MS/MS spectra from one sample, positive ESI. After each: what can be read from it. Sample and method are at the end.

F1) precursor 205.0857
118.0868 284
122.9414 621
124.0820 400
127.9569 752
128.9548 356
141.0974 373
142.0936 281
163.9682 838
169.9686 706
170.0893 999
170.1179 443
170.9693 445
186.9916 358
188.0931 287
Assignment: Formula: undetermined. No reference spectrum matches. RT 6.9 min.

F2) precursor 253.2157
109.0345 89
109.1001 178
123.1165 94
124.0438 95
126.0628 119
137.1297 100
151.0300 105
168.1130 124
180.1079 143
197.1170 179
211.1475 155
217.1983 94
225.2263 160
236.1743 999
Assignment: Best ion formula, uncertain: C16H29O2+. Another ion of the same compound would help confirm this. RT 6.9 min.

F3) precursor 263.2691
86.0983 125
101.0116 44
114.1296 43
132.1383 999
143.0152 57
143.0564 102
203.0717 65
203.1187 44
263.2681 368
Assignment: Best ion formula, uncertain: C14H35N2O2+. Another ion of the same compound would help confirm this. RT 6.9 min.
Fragment ions: m/z 263.2681 C14H35N2O2+ precursor; m/z 132.1383 C7H18NO+

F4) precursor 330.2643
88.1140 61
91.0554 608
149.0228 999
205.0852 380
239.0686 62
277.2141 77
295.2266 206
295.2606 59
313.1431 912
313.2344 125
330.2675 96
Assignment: Ion formula C18H36NO4+; adduct and structure open. RT 6.9 min.

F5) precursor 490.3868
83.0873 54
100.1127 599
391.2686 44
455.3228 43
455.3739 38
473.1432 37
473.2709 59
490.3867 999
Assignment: Fragments with one fitting formula: 100.1127 C6H14N+. Candidate ion formulas, none certain: C30H52NO4+ (score 0.38, explains 46%). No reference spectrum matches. RT 7.0 min.

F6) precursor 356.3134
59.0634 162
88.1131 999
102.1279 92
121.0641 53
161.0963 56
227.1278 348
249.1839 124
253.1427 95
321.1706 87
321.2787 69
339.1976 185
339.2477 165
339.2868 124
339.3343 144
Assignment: Precursor loses NH3 to 339.2868. Fragments with one fitting formula: 102.1279 C6H16N+, 88.1131 C5H14N+. Formula: undetermined. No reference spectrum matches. RT 7.0 min.

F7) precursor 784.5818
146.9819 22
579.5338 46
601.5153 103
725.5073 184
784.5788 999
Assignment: Best ion formula, uncertain: C42H84NNaO8P+. Class: Glycerophospholipids. RT 7.0 min.
Fragment ions: m/z 784.5788 C42H84NNaO8P+ precursor; m/z 725.5073 C39H75NaO8P+; m/z 146.9819 C2H5NaO4P+

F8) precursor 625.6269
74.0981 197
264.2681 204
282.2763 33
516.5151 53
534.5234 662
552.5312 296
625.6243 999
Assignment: Candidate ion formulas, none certain: C39H81N2O3+ (score 0.08, explains 33%). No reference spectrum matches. RT 7.1 min.

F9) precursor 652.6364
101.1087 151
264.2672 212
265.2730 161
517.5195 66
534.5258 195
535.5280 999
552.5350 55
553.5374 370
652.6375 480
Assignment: Candidate ion formulas, none certain: C45H82NO+ (score 0.64, explains 58%). Assuming C45H82NO+: main product ions: 553.5374 C39H69O+, 535.5280 C39H67+, 264.2672 C18H34N+. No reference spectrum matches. RT 7.1 min.

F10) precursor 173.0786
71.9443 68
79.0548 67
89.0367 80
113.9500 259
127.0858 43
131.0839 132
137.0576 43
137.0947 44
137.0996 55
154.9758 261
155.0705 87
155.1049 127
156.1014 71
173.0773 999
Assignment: Precursor loses 2 H2O to 137.0576. Formula: undetermined. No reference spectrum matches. RT 7.4 min.

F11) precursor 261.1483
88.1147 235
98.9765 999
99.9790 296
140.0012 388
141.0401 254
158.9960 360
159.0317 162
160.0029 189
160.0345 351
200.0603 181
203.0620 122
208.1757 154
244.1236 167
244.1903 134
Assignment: Precursor loses NH3 to 244.1236. Formula: undetermined. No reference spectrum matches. RT 7.4 min.

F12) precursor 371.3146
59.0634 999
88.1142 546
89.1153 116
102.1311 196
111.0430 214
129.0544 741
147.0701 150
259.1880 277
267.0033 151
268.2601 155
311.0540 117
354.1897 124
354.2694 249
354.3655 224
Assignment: Best ion formula, uncertain: C22H43O4+. RT 7.5 min.

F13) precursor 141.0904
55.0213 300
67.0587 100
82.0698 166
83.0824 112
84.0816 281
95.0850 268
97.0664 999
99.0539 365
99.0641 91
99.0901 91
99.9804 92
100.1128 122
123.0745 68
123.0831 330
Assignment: Precursor loses CH2O2 to 95.0850. Fragments with one fitting formula: 84.0816 C5H10N+. Possible markers: 84.0816 (lysine or pipecolate immonium). Formula: undetermined. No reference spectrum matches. RT 7.5 min.

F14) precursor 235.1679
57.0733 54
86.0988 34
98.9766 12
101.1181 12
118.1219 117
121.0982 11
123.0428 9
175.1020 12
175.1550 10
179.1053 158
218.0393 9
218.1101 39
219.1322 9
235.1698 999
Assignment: Tentatively 3,5-Ditert-butyl-4-hydroxybenzaldehyde, CC(C)(C)c1cc(C=O)cc(C(C)(C)C)c1O or a related isomer (C15H22O2, [M+H]+). RT 7.5 min.

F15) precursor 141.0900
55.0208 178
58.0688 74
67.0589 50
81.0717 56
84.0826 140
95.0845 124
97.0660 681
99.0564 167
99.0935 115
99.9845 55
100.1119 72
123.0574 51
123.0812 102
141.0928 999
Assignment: Precursor loses CH2O2 to 95.0845. Fragments with one fitting formula: 123.0812 C8H11O+, 99.0564 C4H7N2O+, 97.0660 C6H9O+. Formula: undetermined. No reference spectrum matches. RT 7.9 min.

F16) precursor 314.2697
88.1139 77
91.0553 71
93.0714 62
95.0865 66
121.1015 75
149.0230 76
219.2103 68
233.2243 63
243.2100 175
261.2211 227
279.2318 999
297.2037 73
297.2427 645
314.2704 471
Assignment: C18H36NO3+; most likely C18H32O3 as [M+NH4]+. No structure assigned. RT 7.9 min.
Fragment ions: m/z 314.2704 C18H36NO3+ precursor; m/z 297.2427 C18H33O3+; m/z 279.2318 C18H31O2+; m/z 261.2211 C18H29O+; m/z 243.2100 C18H27+; m/z 233.2243 C17H29+; m/z 219.2103 C16H27+; m/z 121.1015 C9H13+; m/z 95.0865 C7H11+; m/z 91.0553 C7H7+

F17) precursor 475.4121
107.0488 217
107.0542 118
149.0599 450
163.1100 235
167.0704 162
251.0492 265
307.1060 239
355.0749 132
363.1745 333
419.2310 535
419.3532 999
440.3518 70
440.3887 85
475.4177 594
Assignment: Ion formula C31H55O3+; adduct and structure open. A better scan would help confirm this. RT 8.1 min.

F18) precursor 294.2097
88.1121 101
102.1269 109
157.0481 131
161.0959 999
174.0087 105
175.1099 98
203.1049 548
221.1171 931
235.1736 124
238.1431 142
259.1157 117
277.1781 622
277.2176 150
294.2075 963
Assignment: Fragments with one fitting formula: 102.1269 C6H16N+, 88.1121 C5H14N+. Formula: undetermined. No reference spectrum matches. RT 8.8 min.

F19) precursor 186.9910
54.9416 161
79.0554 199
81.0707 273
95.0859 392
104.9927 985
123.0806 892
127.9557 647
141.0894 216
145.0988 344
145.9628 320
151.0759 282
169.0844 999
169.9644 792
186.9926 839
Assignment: Precursor loses NH3 to 169.9644. Formula: undetermined. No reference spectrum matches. RT 9.3 min.

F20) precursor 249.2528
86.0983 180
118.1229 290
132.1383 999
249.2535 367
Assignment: Fragments with one fitting formula: 132.1383 C7H18NO+, 118.1229 C6H16NO+. Formula: undetermined. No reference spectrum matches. RT 9.4 min.

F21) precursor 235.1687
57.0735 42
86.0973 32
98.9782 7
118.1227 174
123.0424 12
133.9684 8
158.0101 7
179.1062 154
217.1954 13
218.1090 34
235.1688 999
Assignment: Precursor loses C4H8 to 179.1062. Fragments with one fitting formula: 86.0973 C5H12N+. Possible markers: 86.0973 (leucine or isoleucine immonium). Formula: undetermined. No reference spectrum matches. RT 9.5 min.

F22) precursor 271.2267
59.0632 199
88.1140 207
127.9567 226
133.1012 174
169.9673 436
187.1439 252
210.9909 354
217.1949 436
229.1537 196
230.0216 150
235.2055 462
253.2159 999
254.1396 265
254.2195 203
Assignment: Precursor loses H2O to 253.2159, 2 H2O to 235.2055, 3 H2O to 217.1949. Formula: undetermined. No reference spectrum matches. RT 9.5 min.

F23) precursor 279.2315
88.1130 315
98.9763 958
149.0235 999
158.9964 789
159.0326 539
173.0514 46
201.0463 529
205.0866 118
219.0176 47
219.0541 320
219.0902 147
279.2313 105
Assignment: Best ion formula, uncertain: C18H31O2+. The call may need more than this one scan. Much of the strong signal is not assigned to this ion. RT 9.7 min.

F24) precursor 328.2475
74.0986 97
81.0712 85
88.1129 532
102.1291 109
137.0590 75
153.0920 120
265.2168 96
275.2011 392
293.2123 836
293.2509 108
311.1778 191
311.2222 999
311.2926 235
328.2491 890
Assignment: Best ion formula, uncertain: C18H34NO4+. RT 9.8 min.
Fragment ions: m/z 328.2491 C18H34NO4+ precursor; m/z 311.2222 C18H31O4+; m/z 293.2123 C18H29O3+; m/z 275.2011 C18H27O2+; m/z 265.2168 C17H29O2+; m/z 153.0920 C9H13O2+; m/z 137.0590 C8H9O2+; m/z 81.0712 C6H9+

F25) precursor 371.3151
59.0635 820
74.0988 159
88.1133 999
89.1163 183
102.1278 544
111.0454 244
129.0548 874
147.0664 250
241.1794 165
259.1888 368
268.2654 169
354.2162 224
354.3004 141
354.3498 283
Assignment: Best ion formula, uncertain: C22H43O4+. RT 10.0 min.

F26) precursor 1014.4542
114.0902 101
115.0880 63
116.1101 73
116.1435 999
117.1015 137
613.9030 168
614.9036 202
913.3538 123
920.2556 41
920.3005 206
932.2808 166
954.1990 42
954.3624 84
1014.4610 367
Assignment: Fragments with one fitting formula: 117.1015 C5H13N2O+, 116.1435 C7H18N+. Formula: undetermined. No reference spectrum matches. RT 10.4 min.

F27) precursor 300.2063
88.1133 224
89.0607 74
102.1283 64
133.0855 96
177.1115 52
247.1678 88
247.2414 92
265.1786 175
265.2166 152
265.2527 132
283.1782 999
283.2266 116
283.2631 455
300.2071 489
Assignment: Fragments with one fitting formula: 102.1283 C6H16N+, 89.0607 C4H9O2+, 88.1133 C5H14N+. Formula: undetermined. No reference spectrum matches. RT 11.0 min.

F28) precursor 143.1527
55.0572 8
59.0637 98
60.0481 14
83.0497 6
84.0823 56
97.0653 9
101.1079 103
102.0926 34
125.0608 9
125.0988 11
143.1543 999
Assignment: Formula: undetermined. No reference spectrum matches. RT 11.2 min.

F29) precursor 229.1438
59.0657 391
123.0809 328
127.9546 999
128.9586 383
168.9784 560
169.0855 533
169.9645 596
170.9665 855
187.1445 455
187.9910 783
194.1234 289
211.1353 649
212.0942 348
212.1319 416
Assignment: Formula: undetermined. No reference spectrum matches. RT 11.2 min.

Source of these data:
Study design: Glioblastoma stem-like cells (GSC 8-11) were transduced with lentiviral shRNA against ACADM (two hairpins) or a scrambled control to see how lipid levels change when ACADM is knocked down. Each sample was split into four replicates for lipidomics.
Run type: standard
Material: standard lipid mix
Dataset: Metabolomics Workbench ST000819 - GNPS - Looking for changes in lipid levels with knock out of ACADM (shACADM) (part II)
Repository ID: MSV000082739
